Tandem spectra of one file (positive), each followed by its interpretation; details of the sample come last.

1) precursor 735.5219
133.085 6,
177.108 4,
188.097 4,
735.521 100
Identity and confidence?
Ion formula C37H76NaO12+; adduct and structure open. Another ion of the same compound would help confirm this. Eluted at 9.7 min.

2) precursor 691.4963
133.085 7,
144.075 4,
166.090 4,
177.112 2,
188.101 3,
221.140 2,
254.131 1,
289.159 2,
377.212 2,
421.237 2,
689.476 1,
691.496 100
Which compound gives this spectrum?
Peaks explained: 177.112 C8H17O4+, 133.085 C6H13O3+. Likely formula C35H72O11 ([M+Na]+, ion C35H72NaO11+). Eluted at 9.7 min.

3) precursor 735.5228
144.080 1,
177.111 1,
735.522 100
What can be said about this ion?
Likely formula C37H76O12 ([M+Na]+, ion C37H76NaO12+). Another ion of the same compound would help confirm this. Eluted at 9.7 min.

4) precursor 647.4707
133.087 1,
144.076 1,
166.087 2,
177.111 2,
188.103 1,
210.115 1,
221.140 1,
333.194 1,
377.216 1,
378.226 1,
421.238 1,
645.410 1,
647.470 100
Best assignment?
Peaks explained: 177.111 C8H17O4+, 133.087 C6H13O3+. Likely formula C33H68O10 ([M+Na]+, ion C33H68NaO10+). Eluted at 9.8 min.
Possible structures for C33H68O10 [M+Na]+ (probability): CCCCCCCCCCCCCCCOCCOCCOCCOCCOCCOCCOCCOCCOCCO 0.39 | CCCCCCCCCCCCCOCCOCCOCCOCCOCCOCCOCCOCCOCCOCC 0.12 | CCCCCCCCCCCCOCC(C)OCC(C)OCC(C)OCCOCCOCCOCCOCCOCCO 0.05 | none of these 0.44

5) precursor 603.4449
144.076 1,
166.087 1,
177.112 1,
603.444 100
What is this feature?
Likely formula C31H64O9 ([M+Na]+, ion C31H64NaO9+). A better scan would help confirm this. Eluted at 9.8 min.
Possible structures for C31H64O9 [M+Na]+ (probability): CCCCCCCCCCCCCOCCOCCOCCOCCOCCOCCOCCOCCOCC 0.12 | CCCCCCCCCCCCCCCOCCOCCOCCOCCOCCOCCOCCOCCO 0.04 | CCCCCCCCCCCCOCC(C)OCC(C)OCC(C)OCCOCCOCCOCCOCCO 0.03 | none of these 0.81

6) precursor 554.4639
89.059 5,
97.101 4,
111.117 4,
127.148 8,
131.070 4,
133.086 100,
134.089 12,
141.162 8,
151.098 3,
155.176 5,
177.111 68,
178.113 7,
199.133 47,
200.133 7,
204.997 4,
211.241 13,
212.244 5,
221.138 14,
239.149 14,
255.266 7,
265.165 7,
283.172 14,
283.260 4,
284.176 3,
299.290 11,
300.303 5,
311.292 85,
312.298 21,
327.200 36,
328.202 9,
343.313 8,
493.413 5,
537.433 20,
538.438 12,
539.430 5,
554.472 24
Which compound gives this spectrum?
Assigned ions: 537.433 C29H61O8+, 327.200 C14H31O8+, 239.149 C10H23O6+, 199.133 C11H19O3+. [M+NH4]+ of C29H60O8; a weak lead is CCCCCCCCCCCCCCCOCCOCCOCCOCCOCCOCCOCCO or something close to it. Eluted at 9.9 min.
Possible structures for C29H60O8 [M+NH4]+ (probability): CCCCCCCCCCCCCCCOCCOCCOCCOCCOCCOCCOCCO 0.51 | none of these 0.49

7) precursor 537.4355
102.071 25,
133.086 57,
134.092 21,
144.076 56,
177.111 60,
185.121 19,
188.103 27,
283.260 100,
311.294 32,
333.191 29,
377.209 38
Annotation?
Ion formula probably C29H61O8+. A better scan would help confirm this. Eluted at 9.9 min.
Possible structures for C29H60O8 [M+H]+ (probability): CCCCCCCCCCCCCCCOCCOCCOCCOCCOCCOCCOCCO 0.28 | CCCCCCCCCCCCCOCC(C)OCC(C)OCCOCCOCCOCCOCCO 0.03 | none of these 0.69

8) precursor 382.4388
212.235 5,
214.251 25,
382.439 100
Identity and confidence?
Assigned ions: 214.251 C14H32N+, 212.235 C14H30N+. [M]+ of C26H56N; a weak lead is Didodecyl-dimethylammonium, CCCCCCCCCCCC[N+](C)(C)CCCCCCCCCCCC or something close to it. Eluted at 10.1 min.
Possible structures for C26H56N [M]+ (probability): Didodecyl-dimethylammonium, CCCCCCCCCCCC[N+](C)(C)CCCCCCCCCCCC 0.46 | none of these 0.54

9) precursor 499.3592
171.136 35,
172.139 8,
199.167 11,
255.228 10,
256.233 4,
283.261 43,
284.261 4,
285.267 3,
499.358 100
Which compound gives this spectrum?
Main product ions: 283.261 C18H35O2+, 199.167 C12H23O2+, 171.136 C10H19O2+. Likely formula C26H52O7 ([M+Na]+, ion C26H52NaO7+). Class: Fatty Acyls. Eluted at 10.2 min.
Possible structures for C26H52O7 [M+Na]+ (probability): CCCCCCCCCCCCCCCC(=O)OCCOCCOCCOCCOCCO 0.46 | CCCCCCCCOCCOCCOCCOCCOCCOC(=O)CCCCCCC 0.07 | none of these 0.47

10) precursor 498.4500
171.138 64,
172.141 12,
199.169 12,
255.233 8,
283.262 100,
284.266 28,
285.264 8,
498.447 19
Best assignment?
Tentative formulas, best first: C30H60NO4+ (score 0.51, explains 76%). Under C30H60NO4+: fragment formulas: 283.262 C18H35O2+, 255.233 C16H31O2+, 199.169 C12H23O2+, 171.138 C10H19O2+. Eluted at 10.3 min.

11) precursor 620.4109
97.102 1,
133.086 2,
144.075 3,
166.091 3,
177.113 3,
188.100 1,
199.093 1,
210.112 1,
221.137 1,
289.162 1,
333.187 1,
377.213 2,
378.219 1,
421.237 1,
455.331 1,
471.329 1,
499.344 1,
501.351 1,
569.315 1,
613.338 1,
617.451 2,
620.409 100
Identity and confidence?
By mass alone: 144.075 C5H10N3O2+, 97.102 C7H13+. Eluted at 10.7 min.

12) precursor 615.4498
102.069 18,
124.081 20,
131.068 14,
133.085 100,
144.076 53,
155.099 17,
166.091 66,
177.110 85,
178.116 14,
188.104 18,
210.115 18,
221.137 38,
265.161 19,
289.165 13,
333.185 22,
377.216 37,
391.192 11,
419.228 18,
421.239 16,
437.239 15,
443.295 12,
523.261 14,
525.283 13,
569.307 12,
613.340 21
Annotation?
Likely formula C32H64O9 ([M+Na]+, ion C32H64NaO9+). Another ion of the same compound would help confirm this. Eluted at 10.7 min.

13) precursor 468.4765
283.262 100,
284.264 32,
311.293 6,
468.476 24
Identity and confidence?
Fragment formulas: 311.293 C20H39O2+, 283.262 C18H35O2+. Likely formula C30H62NO2 ([M]+, ion C30H62NO2+). Class: Fatty Acyls. Eluted at 11.0 min.
Possible structures for C30H62NO2 [M]+ (probability): CCCCCCCCCCCCCCCC(=O)OCC[N+](C)(C)CCCCCCCCCC (in silico) 0.12 | tributyl(2-hexadecanoyloxyethyl)azanium, CCCCCCCCCCCCCCCC(=O)OCC[N+](CCCC)(CCCC)CCCC 0.11 | none of these 0.77

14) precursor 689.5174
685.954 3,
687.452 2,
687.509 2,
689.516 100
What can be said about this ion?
Ion formula probably C38H74O8P+. A better scan would help confirm this. Eluted at 11.1 min.

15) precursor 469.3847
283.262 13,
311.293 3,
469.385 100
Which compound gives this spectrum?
[M+Na]+ of C26H54O5; a weak lead is 2-[2-[2-(2-octadecoxyethoxy)ethoxy]ethoxy]ethanol, CCCCCCCCCCCCCCCCCCOCCOCCOCCOCCO or something close to it. Another ion of the same compound would help confirm this. Eluted at 11.1 min.

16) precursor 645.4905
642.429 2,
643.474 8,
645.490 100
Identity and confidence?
Ion formula probably C34H70NaO9+. Another ion of the same compound would help confirm this. Eluted at 11.2 min.

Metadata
Study organism: Homo sapiens
MS platform: maXis
Preparation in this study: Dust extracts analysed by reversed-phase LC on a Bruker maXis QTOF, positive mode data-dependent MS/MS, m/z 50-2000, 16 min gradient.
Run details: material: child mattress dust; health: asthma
Project: Mattress Dust
Tags: asthma
